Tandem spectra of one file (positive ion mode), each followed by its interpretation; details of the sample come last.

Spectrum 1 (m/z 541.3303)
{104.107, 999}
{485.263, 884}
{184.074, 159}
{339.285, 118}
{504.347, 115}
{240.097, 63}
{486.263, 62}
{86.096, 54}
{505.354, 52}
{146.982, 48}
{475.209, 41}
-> Small ions: 104.107 C5H14NO+, 86.096 C5H12N+. Commonly read as 104.107 (choline), though other structures fit. It comes off at 410 s.

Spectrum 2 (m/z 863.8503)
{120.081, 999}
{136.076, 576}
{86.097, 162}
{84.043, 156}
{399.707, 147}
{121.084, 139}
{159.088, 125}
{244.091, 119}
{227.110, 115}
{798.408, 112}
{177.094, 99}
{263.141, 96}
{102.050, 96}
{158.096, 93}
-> Small ions: 158.096 C11H12N+, 120.081 C8H10N+, 84.043 C4H6NO+. Commonly read as 120.081 (phenylalanine immonium), 84.043 (glutamate or glutamine fragment), though other structures fit. It comes off at 355 s.

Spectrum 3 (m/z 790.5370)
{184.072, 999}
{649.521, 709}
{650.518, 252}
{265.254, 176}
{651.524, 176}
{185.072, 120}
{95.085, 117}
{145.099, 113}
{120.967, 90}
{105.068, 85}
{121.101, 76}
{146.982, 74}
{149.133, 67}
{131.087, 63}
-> The ion is C45H77NO8P+. This scan alone may not settle the call. Estimated probability 0.93. It comes off at 518 s.

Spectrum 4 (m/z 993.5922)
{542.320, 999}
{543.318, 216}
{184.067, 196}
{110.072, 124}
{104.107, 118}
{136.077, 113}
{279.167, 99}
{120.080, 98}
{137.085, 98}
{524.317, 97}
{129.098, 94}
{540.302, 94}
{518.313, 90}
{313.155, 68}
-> Small ions: 120.080 C8H10N+, 104.107 C5H14NO+. It comes off at 370 s.

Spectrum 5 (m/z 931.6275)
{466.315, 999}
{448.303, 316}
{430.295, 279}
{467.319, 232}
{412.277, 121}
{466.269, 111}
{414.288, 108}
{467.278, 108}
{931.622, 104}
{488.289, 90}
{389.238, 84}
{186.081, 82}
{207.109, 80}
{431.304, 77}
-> Main product ions: 467.278 C29H39O5+, 466.315 C26H44NO6+, 448.303 C26H42NO5+, 431.304 C29H39N2O+, 430.295 C26H40NO4+. Best ion formula, uncertain: C52H87N2O12+. Estimated probability 0.52. It comes off at 297 s.

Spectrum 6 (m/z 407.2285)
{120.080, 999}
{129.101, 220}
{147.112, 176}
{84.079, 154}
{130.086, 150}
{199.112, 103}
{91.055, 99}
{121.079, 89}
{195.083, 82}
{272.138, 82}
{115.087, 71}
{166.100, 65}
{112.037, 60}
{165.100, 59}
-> Main product ions: 129.101 C6H13N2O+, 120.080 C8H10N+. Best ion formula, uncertain: C20H31N4O5+. Estimated probability 0.54. It comes off at 169 s.
Possible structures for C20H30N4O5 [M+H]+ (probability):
  Phe-Gln-Ile, CCC(C)C(NC(=O)C(CCC(N)=O)NC(=O)C(N)Cc1ccccc1)C(=O)O (0.15)
  TMC-52D, NCCCNCCCCNC(=O)C(Cc1ccccc1)NC(=O)C1OC1C(=O)O (0.06)
  other (0.79)

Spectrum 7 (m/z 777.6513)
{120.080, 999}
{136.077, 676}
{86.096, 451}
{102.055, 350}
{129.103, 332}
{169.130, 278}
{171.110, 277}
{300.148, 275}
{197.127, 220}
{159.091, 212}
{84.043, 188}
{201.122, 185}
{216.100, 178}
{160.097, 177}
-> Small ions: 160.097 C7H14NO3+, 159.091 C10H11N2+, 102.055 C4H8NO2+, 86.096 C5H12N+. Commonly read as 159.091 (tryptophan immonium), 86.096 (leucine or isoleucine immonium), though other structures fit. It comes off at 316 s.

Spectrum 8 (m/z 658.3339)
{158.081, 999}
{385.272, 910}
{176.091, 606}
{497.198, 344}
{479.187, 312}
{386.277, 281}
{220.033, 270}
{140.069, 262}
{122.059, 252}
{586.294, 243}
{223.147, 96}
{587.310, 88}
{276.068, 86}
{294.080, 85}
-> Small ions: 158.081 C7H12NO3+. It comes off at 380 s.

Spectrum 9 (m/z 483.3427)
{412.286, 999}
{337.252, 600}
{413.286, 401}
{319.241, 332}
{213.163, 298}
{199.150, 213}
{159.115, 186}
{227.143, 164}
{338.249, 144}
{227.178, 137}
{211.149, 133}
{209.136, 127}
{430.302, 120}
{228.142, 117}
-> Main product ions: 337.252 C24H33O+, 319.241 C24H31+, 213.163 C16H21+. Best ion formula, uncertain: C26H47N2O6+. It comes off at 296 s.

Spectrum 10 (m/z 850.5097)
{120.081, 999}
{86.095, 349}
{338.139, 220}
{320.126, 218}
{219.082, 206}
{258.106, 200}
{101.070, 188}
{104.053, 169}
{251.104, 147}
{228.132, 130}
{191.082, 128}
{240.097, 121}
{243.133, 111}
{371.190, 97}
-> Small ions: 120.081 C8H10N+, 101.070 C4H9N2O+, 86.095 C5H12N+. Commonly read as 120.081 (phenylalanine immonium), 86.095 (leucine or isoleucine immonium), though other structures fit. It comes off at 301 s.

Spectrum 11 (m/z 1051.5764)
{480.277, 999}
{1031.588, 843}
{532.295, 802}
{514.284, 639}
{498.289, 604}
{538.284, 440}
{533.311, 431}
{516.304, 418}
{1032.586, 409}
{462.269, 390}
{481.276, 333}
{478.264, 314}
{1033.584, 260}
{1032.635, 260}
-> Best ion formula, uncertain: C54H89N2O14P2+. This spectrum alone may not be enough to confirm it. Estimated probability 0.55. It comes off at 262 s.

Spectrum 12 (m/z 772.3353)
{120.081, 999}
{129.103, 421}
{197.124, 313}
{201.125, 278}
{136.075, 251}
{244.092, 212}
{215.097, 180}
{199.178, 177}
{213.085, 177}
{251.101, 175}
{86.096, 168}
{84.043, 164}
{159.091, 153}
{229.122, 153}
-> Small ions: 159.091 C10H11N2+, 120.081 C8H10N+, 86.096 C5H12N+. Commonly read as 159.091 (tryptophan immonium), 120.081 (phenylalanine immonium), 86.096 (leucine or isoleucine immonium), though other structures fit. It comes off at 319 s.

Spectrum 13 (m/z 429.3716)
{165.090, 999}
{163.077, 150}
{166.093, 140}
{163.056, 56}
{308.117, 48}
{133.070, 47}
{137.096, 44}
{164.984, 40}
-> Tentative formulas, best first: C29H49O2+, score 0.20. It comes off at 450 s.

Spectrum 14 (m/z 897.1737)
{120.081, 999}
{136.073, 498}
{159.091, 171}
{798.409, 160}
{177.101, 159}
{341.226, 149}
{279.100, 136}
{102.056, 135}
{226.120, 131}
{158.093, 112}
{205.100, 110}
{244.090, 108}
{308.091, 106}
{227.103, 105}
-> Small ions: 159.091 C10H11N2+. Commonly read as 159.091 (tryptophan immonium), though other structures fit. It comes off at 350 s.

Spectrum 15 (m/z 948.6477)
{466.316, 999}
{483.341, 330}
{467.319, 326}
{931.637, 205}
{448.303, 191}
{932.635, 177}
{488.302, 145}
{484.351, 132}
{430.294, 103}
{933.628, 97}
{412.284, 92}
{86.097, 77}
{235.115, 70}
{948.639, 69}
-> Likely glycocholic acid, CC(CCC(=O)NCC(=O)O)C1CCC2C3C(O)CC4CC(O)CCC4(C)C3CC(O)C12C (C26H43NO6, [2M+NH4]+). Likely class: Steroids and steroid derivatives. Another ion of the same compound would help confirm this. Estimated probability 0.80. It comes off at 297 s.

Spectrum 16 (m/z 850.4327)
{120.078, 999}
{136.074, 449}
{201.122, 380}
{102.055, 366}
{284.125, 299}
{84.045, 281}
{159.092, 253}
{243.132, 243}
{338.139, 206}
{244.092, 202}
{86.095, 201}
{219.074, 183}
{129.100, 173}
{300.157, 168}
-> Small ions: 159.092 C10H11N2+, 102.055 C4H8NO2+, 84.045 C4H6NO+. Commonly read as 159.092 (tryptophan immonium), 84.045 (glutamate or glutamine fragment), though other structures fit. It comes off at 318 s.

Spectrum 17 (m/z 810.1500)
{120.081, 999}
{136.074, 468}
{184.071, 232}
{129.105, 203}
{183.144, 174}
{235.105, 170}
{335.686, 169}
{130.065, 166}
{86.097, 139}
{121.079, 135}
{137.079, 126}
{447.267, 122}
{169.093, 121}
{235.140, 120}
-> Small ions: 130.065 C9H8N+, 120.081 C8H10N+. Commonly read as 130.065 (indole methylene), 120.081 (phenylalanine immonium), though other structures fit. It comes off at 355 s.

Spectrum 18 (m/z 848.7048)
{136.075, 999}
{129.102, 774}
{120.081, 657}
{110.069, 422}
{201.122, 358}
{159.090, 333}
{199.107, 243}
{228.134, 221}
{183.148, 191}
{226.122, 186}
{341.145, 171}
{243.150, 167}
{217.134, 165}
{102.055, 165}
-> Small ions: 159.090 C10H11N2+, 120.081 C8H10N+, 102.055 C4H8NO2+. Commonly read as 159.090 (tryptophan immonium), 120.081 (phenylalanine immonium), though other structures fit. It comes off at 348 s.

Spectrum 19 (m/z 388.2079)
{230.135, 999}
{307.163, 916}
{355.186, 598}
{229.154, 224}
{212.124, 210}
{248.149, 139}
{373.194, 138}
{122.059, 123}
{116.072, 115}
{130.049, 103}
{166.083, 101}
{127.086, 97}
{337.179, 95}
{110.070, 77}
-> Unknown. It comes off at 157 s.

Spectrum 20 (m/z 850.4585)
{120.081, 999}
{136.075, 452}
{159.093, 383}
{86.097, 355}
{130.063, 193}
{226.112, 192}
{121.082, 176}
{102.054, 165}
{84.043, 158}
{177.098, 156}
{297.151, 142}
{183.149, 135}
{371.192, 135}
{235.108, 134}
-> Small ions: 84.043 C4H6NO+. Commonly read as 84.043 (glutamate or glutamine fragment), though other structures fit. It comes off at 352 s.

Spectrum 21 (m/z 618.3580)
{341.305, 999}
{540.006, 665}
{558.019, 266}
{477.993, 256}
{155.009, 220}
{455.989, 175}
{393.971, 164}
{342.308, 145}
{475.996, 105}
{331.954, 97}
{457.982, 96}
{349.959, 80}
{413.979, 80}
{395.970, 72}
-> Likely the lipid LPI 18:0 (C27H53O12P, [M+NH4]+). Some main peaks are unassigned, so the spectrum may be mixed. It comes off at 439 s.

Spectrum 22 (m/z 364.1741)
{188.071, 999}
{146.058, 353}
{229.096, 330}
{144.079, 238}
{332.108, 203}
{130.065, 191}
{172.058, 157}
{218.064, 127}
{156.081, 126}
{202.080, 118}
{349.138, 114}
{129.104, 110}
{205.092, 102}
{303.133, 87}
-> Fragments: 188.071 C11H10NO2+, 130.065 C9H8N+. Best ion formula, uncertain: C19H26NO6+. It comes off at 136 s.

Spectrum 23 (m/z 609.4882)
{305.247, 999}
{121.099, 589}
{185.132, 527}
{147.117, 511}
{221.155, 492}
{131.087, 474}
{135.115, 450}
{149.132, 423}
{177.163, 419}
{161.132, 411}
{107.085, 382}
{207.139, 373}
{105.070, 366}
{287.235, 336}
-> Possibly a dimer of the ion at 305.247. Small ions: 161.132 C12H17+, 149.132 C11H17+, 147.117 C11H15+, 107.085 C8H11+, 105.070 C8H9+. It comes off at 493 s.

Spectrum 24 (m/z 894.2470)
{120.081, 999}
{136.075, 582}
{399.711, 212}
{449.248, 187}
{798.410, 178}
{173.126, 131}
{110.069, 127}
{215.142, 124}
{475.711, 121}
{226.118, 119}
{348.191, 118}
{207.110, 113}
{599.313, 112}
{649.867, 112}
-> Small ions: 136.075 C8H10NO+, 120.081 C8H10N+. Commonly read as 136.075 (tyrosine immonium), 120.081 (phenylalanine immonium), though other structures fit. It comes off at 352 s.

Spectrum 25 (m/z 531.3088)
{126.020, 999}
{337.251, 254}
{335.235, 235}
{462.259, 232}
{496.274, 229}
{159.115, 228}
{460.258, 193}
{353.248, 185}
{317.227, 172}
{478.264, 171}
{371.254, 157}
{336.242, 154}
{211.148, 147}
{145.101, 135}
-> Fragment formulas: 371.254 C19H35N2O5+, 353.248 C21H37O2S+, 211.148 C16H19+, 159.115 C12H15+. Best ion formula, uncertain: C26H47N2O7S+. Estimated probability 0.67. It comes off at 268 s.
Possible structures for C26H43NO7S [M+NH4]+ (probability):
  CC(CCC(=O)NCCS(=O)(=O)O)C1CCC2C3C(=O)C(O)C4CC(O)CCC4(C)C3CCC12C (in silico) (0.14)
  other (0.86)

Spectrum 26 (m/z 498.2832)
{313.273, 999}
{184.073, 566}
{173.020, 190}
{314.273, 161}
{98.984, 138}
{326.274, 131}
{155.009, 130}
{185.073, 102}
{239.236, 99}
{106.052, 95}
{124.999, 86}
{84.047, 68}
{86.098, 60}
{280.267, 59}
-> Main product ions: 313.273 C19H37O3+, 239.236 C16H31O+, 184.073 C5H15NO4P+, 173.020 C3H10O6P+, 155.009 C3H8O5P+, 98.984 H4O4P+. A weak lead: LPS 16:0, C22H44NO9P, [M+H]+. Estimated probability 0.68. It comes off at 391 s.

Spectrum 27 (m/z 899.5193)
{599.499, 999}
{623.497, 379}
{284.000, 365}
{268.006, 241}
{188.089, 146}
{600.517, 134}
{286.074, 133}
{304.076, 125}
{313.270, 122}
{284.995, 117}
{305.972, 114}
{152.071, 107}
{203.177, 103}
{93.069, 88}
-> Small ions: 152.071 C8H10NO2+. It comes off at 559 s.

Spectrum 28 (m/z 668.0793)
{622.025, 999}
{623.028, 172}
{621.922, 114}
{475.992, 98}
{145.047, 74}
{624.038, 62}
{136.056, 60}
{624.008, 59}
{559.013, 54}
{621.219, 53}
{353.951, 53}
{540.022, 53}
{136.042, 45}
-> No annotation. It comes off at 98 s.

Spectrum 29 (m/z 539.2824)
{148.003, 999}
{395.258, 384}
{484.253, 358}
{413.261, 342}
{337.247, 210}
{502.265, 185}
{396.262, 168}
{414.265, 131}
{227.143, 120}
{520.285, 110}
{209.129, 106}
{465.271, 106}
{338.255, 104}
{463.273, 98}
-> Not annotated. It comes off at 281 s.

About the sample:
Source: Mus musculus
Instrument: maXis
Study design: Mouse liver extracts from antibiotic-treated mice that were gavaged with bile acids (glycocholic, taurocholic and amino acid-conjugated cholic acids). The study looks at bile acid conjugates in the liver.
This injection: treatment: antibiotics and bile acid gavage; material: liver
Title: Antibiotic Mice Liver data
Tags: Antibiotics, Gavage, Bile acids
